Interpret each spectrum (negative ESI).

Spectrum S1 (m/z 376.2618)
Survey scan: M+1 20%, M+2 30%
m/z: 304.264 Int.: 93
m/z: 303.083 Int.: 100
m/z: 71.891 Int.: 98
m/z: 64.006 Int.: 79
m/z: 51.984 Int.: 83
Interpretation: Ion formula C19H39NO4P-; adduct and structure open. This ion alone may not settle the call. Some main peaks are unassigned, so the spectrum may be mixed. RT 382 s. Collision energy 40.

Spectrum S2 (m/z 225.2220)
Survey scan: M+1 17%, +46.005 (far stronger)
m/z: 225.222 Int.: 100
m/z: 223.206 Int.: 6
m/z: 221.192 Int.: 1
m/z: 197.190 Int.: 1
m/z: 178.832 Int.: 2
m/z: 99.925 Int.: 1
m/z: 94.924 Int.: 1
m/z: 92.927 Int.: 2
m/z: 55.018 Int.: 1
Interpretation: C15H29O-; most likely C15H30O as [M-H]-. No structure assigned. RT 383 s. Collision energy 40.

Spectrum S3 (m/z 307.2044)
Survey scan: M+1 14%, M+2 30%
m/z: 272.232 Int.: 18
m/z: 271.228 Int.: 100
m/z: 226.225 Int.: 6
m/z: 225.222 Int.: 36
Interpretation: Ion formula C16H32ClO3-; adduct and structure open. This ion alone may not settle the call. RT 382 s. Collision energy 40.

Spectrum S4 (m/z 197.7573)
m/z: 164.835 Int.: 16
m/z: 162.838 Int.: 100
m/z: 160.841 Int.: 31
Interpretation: Likely inorganic or metal-containing ion. (p = 0.80) The spectrum may be mixed. RT 382 s. Collision energy 40.

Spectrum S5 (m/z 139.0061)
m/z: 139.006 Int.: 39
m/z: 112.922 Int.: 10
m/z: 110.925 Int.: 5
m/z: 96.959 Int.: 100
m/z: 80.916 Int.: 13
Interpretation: C3H7O4S-; most likely C3H8O4S as [M-H]-. No structure assigned. (p = 0.73) The spectrum may be mixed. RT 385 s. Collision energy 40.
Assigned peaks: 139.006: C3H7O4S- precursor; 96.959: HO4S- (loss of C3H6)
Structure candidates for C3H8O4S [M-H]-, most likely first: propyl hydrogen sulfate, CCCOS(=O)(=O)O 0.10; propan-2-yl hydrogen sulfate, CC(C)OS(=O)(=O)O 0.08; not listed 0.82

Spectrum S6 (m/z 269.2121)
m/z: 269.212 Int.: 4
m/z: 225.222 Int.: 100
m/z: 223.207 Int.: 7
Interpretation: Ion formula C16H29O3-; adduct and structure open. RT 384 s. Collision energy 40.

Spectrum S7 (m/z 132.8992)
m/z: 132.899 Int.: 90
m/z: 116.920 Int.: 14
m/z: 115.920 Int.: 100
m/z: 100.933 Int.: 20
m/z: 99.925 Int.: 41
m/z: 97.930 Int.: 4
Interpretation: Likely inorganic or metal-containing ion. (p = 0.80) The spectrum may be mixed. RT 385 s. Collision energy 40.

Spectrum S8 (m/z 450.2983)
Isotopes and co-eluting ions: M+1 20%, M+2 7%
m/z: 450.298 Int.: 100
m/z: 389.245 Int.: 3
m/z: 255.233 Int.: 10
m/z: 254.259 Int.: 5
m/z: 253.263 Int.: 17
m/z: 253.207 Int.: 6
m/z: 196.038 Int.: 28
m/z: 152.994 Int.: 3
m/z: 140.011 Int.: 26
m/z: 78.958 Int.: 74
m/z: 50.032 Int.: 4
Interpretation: A weak lead: LPE O-17:1, C22H46NO6P, [M-H]-. (p = 0.58). RT 384 s. Collision energy 40.
Assigned peaks: 450.298: C22H45NO6P- precursor; 152.994: C3H6O5P-; 140.011: C2H7NO4P-; 78.958: O3P-

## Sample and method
Organism or sample type: Homo sapiens
Acquired on: Thermo Orbitrap Exploris 120
Material: whole blood
Method: negative ion mode, C18
Run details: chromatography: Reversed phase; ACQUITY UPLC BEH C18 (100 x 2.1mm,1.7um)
Project: Metabolomics characterization of blood samples from patients with maple syrup urine disease (MSUD) in comparison to healthy controls
Accession: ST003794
